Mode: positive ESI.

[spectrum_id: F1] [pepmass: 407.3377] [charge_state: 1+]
54.9146 -- 2 | 57.0704 -- 34 <C4H9+> | 71.0859 -- 27 <C5H11+> | 81.0702 -- 6 <C6H9+> | 83.0860 -- 4 | 85.1013 -- 22 <C6H13+> | 89.0598 -- 100 | 91.9124 -- 3 | 91.9711 -- 3 | 95.0856 -- 5 <C7H11+> |
103.0763 -- 3 | 103.8577 -- 3 | 109.1013 -- 5 <C8H13+> | 121.1019 -- 7 <C9H13+> | 133.0858 -- 38 | 177.1132 -- 4 | 195.1230 -- 4 | 324.1415 -- 3 | 325.2030 -- 4 | 343.1566 -- 4
Result: Likely formula C22H46O6 ([M+H]+, ion C22H47O6+). Likely class: Organooxygen compounds. (p = 0.95). RT = 401 s.
Structure candidates for C22H46O6 [M+H]+, most likely first: Laureth-5, CCCCCCCCCCCCOCCOCCOCCOCCOCCO 0.30; other 0.70

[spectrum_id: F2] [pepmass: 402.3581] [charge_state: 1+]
57.0703 -- 4 <C4H9+> | 60.0813 -- 4 <C3H10N+> | 71.0861 -- 3 | 85.0286 -- 61 <C4H5O2+> | 85.1012 -- 3 | 86.0318 -- 11 | 95.0855 -- 4 | 96.0363 -- 2 | 97.1012 -- 3 | 109.1017 -- 3 |
202.1105 -- 2 | 283.2627 -- 100 <C18H35O2+> | 284.2653 -- 9 | 402.3554 -- 27 <C23H48NO4+ precursor>
Result: Tentative composition C23H48NO4+. (p = 0.63). RT = 403 s

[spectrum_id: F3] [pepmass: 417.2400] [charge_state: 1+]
67.0546 -- 19 <C5H7+> | 69.0702 -- 7 <C5H9+> | 79.0543 -- 7 <C6H7+> | 81.0700 -- 37 <C6H9+> | 83.0856 -- 7 <C6H11+> | 93.0697 -- 7 <C7H9+> | 95.0855 -- 43 <C7H11+> | 98.9842 -- 33 <H4O4P+> | 107.0856 -- 8 <C8H11+> | 109.1011 -- 26 <C8H13+> |
121.1013 -- 12 <C9H13+> | 123.1167 -- 17 <C9H15+> | 133.1007 -- 9 <C10H13+> | 135.1165 -- 9 <C10H15+> | 137.1322 -- 8 <C10H17+> | 147.1169 -- 7 <C11H15+> | 149.1328 -- 8 <C11H17+> | 151.1486 -- 8 <C11H19+> | 155.0104 -- 100 <C3H8O5P+> | 163.1482 -- 8 <C12H19+> |
245.2262 -- 17 <C18H29+> | 263.2367 -- 41 <C18H31O+>
Result: Tentative composition C21H38O6P+. (p = 0.64). RT = 413 s.
Structure candidates for C21H37O6P [M+H]+, most likely first: CPA(18:2(9Z,12Z)/0:0), CCCCCC=CCC=CCCCCCCCC(=O)OCC1COP(=O)(O)O1 0.43; other 0.57

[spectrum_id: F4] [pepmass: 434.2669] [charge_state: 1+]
57.0703 -- 7 <C4H9+> | 67.0545 -- 14 <C5H7+> | 81.0701 -- 42 <C6H9+> | 83.0854 -- 7 <C6H11+> | 93.0695 -- 9 <C7H9+> | 95.0857 -- 41 <C7H11+> | 98.9841 -- 30 <H4O4P+> | 107.0854 -- 10 <C8H11+> | 109.1011 -- 28 <C8H13+> | 111.0801 -- 6 <C7H11O+> |
121.1013 -- 10 <C9H13+> | 123.1167 -- 9 <C9H15+> | 133.1008 -- 8 <C10H13+> | 137.1319 -- 6 <C10H17+> | 155.0104 -- 100 <C3H8O5P+> | 158.9721 -- 6 | 163.1473 -- 6 <C12H19+> | 166.0869 -- 6 <C9H12NO2+> | 166.1226 -- 25 <C10H16NO+> | 229.1590 -- 6 <C16H21O+> |
245.2285 -- 17 | 263.2365 -- 51 <C18H31O+>
Result: Tentative composition C21H41NO6P+. (p = 0.53). RT = 415 s

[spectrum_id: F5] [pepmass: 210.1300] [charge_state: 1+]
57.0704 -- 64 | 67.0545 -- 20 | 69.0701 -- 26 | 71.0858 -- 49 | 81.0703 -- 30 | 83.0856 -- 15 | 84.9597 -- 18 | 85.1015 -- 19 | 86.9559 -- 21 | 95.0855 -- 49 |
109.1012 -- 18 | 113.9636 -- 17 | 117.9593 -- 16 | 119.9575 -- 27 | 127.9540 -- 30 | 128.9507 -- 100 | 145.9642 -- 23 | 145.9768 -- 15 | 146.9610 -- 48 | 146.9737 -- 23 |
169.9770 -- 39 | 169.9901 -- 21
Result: Fragments with one fitting formula: 109.1012 C8H13+, 95.0855 C7H11+, 85.1015 C6H13+, 83.0856 C6H11+, 81.0703 C6H9+, 71.0858 C5H11+, 69.0701 C5H9+, 67.0545 C5H7+, 57.0704 C4H9+. RT = 420 s

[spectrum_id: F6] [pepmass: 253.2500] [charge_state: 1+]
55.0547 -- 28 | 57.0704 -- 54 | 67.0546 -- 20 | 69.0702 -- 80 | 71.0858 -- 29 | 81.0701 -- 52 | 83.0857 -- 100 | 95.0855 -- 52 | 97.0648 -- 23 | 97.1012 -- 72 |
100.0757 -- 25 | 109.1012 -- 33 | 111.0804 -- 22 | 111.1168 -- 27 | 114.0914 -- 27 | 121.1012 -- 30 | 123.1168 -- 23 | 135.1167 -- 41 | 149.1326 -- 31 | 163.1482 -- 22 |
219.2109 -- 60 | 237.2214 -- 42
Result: Unknown. RT = 420 s

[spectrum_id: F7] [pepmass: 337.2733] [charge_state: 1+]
57.0340 -- 25 <C3H5O+> | 57.0704 -- 23 <C4H9+> | 67.0546 -- 28 <C5H7+> | 69.0702 -- 20 <C5H9+> | 81.0701 -- 64 <C6H9+> | 83.0857 -- 25 <C6H11+> | 93.0701 -- 21 <C7H9+> | 95.0856 -- 100 <C7H11+> | 97.1011 -- 22 <C7H13+> | 107.0856 -- 17 <C8H11+> |
109.1013 -- 45 <C8H13+> | 121.1013 -- 25 <C9H13+> | 123.1167 -- 28 <C9H15+> | 125.0208 -- 23 | 135.1167 -- 19 <C10H15+> | 137.1324 -- 10 <C10H17+> | 153.0520 -- 34 | 249.1827 -- 55 | 263.1975 -- 19 | 309.2770 -- 42 |
319.2638 -- 19 <C21H35O2+ loss of H2O> | 337.2735 -- 86 <C21H37O3+ precursor>
Result: A weak lead: MG 18:2, C21H38O4, [M+H-H2O]+. (p = 0.68). RT = 421 s

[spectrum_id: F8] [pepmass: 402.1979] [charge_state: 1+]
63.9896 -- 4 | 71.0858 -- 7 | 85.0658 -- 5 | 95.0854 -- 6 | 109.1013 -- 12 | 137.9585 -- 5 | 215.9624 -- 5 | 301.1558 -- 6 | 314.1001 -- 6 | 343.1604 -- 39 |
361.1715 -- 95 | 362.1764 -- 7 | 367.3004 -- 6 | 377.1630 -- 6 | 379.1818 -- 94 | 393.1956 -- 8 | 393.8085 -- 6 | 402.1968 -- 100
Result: Fragments with one fitting formula: 109.1013 C8H13+, 95.0854 C7H11+, 71.0858 C5H11+. RT = 425 s

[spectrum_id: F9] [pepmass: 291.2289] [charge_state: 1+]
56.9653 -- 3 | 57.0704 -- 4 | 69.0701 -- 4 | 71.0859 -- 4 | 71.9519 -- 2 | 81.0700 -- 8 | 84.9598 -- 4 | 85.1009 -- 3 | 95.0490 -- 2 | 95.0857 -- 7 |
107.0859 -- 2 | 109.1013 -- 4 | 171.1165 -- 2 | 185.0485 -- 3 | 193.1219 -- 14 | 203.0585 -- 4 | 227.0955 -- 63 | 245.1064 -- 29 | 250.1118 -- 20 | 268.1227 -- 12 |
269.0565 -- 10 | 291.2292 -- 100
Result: Tentative composition C17H32NaO2+. Much of the strong signal is not assigned to this ion. RT = 429 s

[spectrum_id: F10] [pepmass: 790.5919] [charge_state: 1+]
57.0704 -- 25 <C4H9+> | 59.0495 -- 4 <C3H7O+> | 69.0701 -- 3 | 71.0859 -- 23 <C5H11+> | 73.0291 -- 2 | 73.0651 -- 11 <C4H9O+> | 85.1012 -- 14 <C6H13+> | 87.0443 -- 12 <C4H7O2+> | 89.0598 -- 100 <C4H9O2+> | 91.9111 -- 2 |
93.9820 -- 2 | 101.0598 -- 3 | 111.1168 -- 2 | 117.0910 -- 9 <C6H13O2+> | 130.0866 -- 2 | 131.0696 -- 2 | 133.0858 -- 44 <C6H13O3+> | 162.0964 -- 2 | 177.1117 -- 14 <C8H17O4+> | 225.0887 -- 2 |
395.4215 -- 2
Result: Likely formula C39H80O14 ([M+NH4]+, ion C39H84NO14+). Likely class: Organooxygen compounds. (p = 0.88). RT = 442 s.
Structure candidates for C39H80O14 [M+NH4]+, most likely first: CCCCCCCCCCCCCOCCOCCOCCOCCOCCOCCOCCOCCOCCOCCOCCOCCOCCO 0.26; CC(C)CCCCCCCCCCOCCOCCOCCOCCOCCOCCOCCOCCOCCOCCOCCOCCOCCO 0.05; other 0.69

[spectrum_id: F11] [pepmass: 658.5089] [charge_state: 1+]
57.0704 -- 20 <C4H9+> | 59.0496 -- 5 <C3H7O+> | 69.0702 -- 2 | 71.0858 -- 22 <C5H11+> | 73.0651 -- 6 <C4H9O+> | 83.0855 -- 2 | 85.1013 -- 14 <C6H13+> | 87.0442 -- 9 <C4H7O2+> | 89.0598 -- 100 <C4H9O2+> | 97.1013 -- 5 <C7H13+> |
111.1168 -- 2 | 113.1325 -- 1 | 117.0911 -- 8 <C6H13O2+> | 130.0864 -- 5 | 131.0701 -- 2 | 133.0860 -- 54 <C6H13O3+> | 177.1122 -- 13 <C8H17O4+> | 201.9317 -- 1 | 271.2631 -- 2 | 324.8567 -- 1 |
333.3711 -- 2 | 505.7852 -- 1
Result: Tentatively C13-Alcohol-10-ethoxylate, CCCCCCCCCCCCCOCCOCCOCCOCCOCCOCCOCCOCCOCCOCCO or a related isomer (C33H68O11, [M+NH4]+). Likely class: Organooxygen compounds. (p = 0.52). RT = 447 s.
Structure candidates for C33H68O11 [M+NH4]+, most likely first: C13-Alcohol-10-ethoxylate, CCCCCCCCCCCCCOCCOCCOCCOCCOCCOCCOCCOCCOCCOCCO 0.38; CC(C)CCCCCCCCCCOCCOCCOCCOCCOCCOCCOCCOCCOCCOCCO 0.04; other 0.58

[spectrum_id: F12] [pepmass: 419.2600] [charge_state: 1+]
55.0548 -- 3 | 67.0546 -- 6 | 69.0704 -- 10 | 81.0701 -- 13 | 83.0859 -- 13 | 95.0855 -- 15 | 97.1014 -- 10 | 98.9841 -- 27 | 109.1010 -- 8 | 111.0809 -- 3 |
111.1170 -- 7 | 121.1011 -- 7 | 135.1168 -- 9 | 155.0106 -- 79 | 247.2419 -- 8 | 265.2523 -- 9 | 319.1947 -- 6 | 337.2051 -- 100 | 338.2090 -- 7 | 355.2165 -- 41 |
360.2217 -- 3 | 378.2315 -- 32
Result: Fragments with one fitting formula: 135.1168 C10H15+, 121.1011 C9H13+, 111.1170 C8H15+, 109.1010 C8H13+, 97.1014 C7H13+, 95.0855 C7H11+, 83.0859 C6H11+, 81.0701 C6H9+, 69.0704 C5H9+, 67.0546 C5H7+. RT = 450 s

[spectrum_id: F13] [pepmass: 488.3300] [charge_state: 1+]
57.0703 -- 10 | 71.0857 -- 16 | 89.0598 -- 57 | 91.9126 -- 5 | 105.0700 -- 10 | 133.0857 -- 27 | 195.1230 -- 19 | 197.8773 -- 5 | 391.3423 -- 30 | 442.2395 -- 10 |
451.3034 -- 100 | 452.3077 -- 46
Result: Fragments with one fitting formula: 105.0700 C8H9+, 89.0598 C4H9O2+, 71.0857 C5H11+, 57.0703 C4H9+. Commonly read as 89.0598 (polyethylene glycol unit), though other structures fit. RT = 455 s

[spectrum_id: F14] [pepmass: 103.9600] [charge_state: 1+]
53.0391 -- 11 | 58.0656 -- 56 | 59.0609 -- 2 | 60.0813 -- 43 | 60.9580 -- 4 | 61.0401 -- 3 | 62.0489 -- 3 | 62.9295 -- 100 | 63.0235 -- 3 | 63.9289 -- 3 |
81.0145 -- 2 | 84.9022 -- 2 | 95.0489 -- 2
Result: Not annotated. RT = 467 s

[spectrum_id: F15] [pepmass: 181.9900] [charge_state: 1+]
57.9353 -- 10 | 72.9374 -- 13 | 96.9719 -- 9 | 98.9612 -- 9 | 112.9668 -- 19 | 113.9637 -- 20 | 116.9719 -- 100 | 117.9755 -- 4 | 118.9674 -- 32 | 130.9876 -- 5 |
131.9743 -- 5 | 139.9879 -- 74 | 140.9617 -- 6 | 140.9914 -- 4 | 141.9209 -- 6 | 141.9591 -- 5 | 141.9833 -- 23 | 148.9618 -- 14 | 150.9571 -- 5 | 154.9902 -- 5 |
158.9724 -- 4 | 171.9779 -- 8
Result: Reads as inorganic or metal-containing ion. (p = 0.80). RT = 478 s

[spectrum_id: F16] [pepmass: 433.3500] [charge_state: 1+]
55.0548 -- 6 <C4H7+> | 57.0340 -- 64 <C3H5O+> | 57.0704 -- 68 <C4H9+> | 67.0546 -- 17 <C5H7+> | 69.0702 -- 23 <C5H9+> | 71.0858 -- 58 <C5H11+> | 75.0443 -- 72 <C3H7O2+> | 81.0701 -- 35 <C6H9+> | 83.0856 -- 27 <C6H11+> | 85.1013 -- 42 <C6H13+> |
95.0855 -- 62 <C7H11+> | 97.1012 -- 27 <C7H13+> | 101.0599 -- 4 <C5H9O2+> | 109.1011 -- 34 <C8H13+> | 111.1167 -- 11 <C8H15+> | 123.1168 -- 16 <C9H15+> | 131.0704 -- 42 <C6H11O3+> | 137.1329 -- 6 <C10H17+> | 267.2677 -- 16 <C18H35O+> | 285.2779 -- 5 <C18H37O2+> |
341.3052 -- 100 <C21H41O3+ loss of C3H8O3> | 415.3430 -- 17 <C24H47O5+ loss of H2O>
Result: Tentatively 3-(2,3-Dihydroxypropoxy)-2-hydroxypropyl stearate, CCCCCCCCCCCCCCCCCC(=O)OCC(O)COCC(O)CO or a related isomer (C24H48O6, [M+H]+). Likely class: Glycerolipids. (p = 0.59). RT = 486 s.
Structure candidates for C24H48O6 [M+H]+, most likely first: 3-(2,3-Dihydroxypropoxy)-2-hydroxypropyl stearate, CCCCCCCCCCCCCCCCCC(=O)OCC(O)COCC(O)CO 0.59; [2-(2,3-dihydroxypropoxy)-3-hydroxypropyl] octadecanoate, CCCCCCCCCCCCCCCCCC(=O)OCC(CO)OCC(O)CO 0.07; CCCCCCCCCCCCCCCCCC(=O)OC(CO)COCC(O)CO 0.06; CC(C)CCCCCCCCCCCCCCC(=O)OCC(O)COCC(O)CO 0.03; other 0.25

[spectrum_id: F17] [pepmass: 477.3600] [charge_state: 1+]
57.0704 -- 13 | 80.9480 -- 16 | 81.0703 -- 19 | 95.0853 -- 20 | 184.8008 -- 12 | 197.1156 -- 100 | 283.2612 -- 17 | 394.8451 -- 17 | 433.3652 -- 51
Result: Fragments with one fitting formula: 95.0853 C7H11+, 81.0703 C6H9+, 57.0704 C4H9+. RT = 497 s

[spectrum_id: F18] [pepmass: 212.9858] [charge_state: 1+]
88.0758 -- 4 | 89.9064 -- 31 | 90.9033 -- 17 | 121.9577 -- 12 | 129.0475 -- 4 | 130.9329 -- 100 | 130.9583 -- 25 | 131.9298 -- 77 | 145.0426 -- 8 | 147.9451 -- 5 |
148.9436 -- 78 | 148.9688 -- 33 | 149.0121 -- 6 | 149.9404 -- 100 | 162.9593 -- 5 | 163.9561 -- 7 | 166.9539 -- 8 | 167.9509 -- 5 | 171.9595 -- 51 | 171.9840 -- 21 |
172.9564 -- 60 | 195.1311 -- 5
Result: Reads as inorganic or metal-containing ion. (p = 0.80). RT = 507 s

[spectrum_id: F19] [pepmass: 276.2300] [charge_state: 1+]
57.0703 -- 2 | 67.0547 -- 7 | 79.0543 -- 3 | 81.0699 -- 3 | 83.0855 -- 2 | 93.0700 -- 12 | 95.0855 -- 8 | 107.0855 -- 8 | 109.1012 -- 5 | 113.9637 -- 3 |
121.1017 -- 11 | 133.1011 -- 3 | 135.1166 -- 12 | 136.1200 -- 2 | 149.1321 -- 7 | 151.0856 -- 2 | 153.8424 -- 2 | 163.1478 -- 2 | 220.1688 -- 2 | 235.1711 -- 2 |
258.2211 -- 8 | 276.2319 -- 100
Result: Candidate ion formulas, none certain: C16H31NNaO+ 0.11. Precursor loses C4H8 to 220.1688. Fragments with one fitting formula: 163.1478 C12H19+, 149.1321 C11H17+, 135.1166 C10H15+, 109.1012 C8H13+, 95.0855 C7H11+, 83.0855 C6H11+, 81.0699 C6H9+, 67.0547 C5H7+, 57.0703 C4H9+. RT = 508 s

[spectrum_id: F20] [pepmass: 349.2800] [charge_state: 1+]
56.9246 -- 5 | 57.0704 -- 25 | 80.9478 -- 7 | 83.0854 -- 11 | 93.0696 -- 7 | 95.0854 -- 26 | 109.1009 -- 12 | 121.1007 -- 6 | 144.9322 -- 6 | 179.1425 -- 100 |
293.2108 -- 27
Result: Candidate ion formulas, none certain: C16H37N4O4+ 0.11. Fragments with one fitting formula: 121.1007 C9H13+, 109.1009 C8H13+, 95.0854 C7H11+, 93.0696 C7H9+, 83.0854 C6H11+, 57.0704 C4H9+. RT = 514 s

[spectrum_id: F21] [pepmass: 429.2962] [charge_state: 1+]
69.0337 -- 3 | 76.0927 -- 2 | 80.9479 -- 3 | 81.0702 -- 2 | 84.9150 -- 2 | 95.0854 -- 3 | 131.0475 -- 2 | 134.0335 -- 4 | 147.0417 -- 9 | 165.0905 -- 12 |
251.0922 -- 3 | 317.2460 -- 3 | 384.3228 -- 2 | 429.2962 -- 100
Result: Candidate ion formulas, none certain: C25H42NaO4+ 0.19. Fragments with one fitting formula: 95.0854 C7H11+, 81.0702 C6H9+, 69.0337 C4H5O+. RT = 515 s

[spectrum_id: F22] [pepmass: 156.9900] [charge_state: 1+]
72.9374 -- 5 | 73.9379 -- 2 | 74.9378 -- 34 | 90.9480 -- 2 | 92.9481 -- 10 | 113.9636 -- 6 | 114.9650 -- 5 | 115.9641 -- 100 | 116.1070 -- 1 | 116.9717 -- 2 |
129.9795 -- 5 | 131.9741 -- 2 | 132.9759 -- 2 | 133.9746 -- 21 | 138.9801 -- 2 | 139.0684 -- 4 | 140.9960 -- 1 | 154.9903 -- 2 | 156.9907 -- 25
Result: Reads as inorganic or metal-containing ion. (p = 0.80). RT = 519 s

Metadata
Sample origin: Mus musculus
Acquired on: Q Exactive
Method: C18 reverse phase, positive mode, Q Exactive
Strain: C57BL/6N
Material: serum
Extract: methanol-water (4:1)
Treatment: sleep deprivation
Dataset: ONR Primary - plasma
Tags: sleep, GNPS, plasma, metabolomics
MassIVE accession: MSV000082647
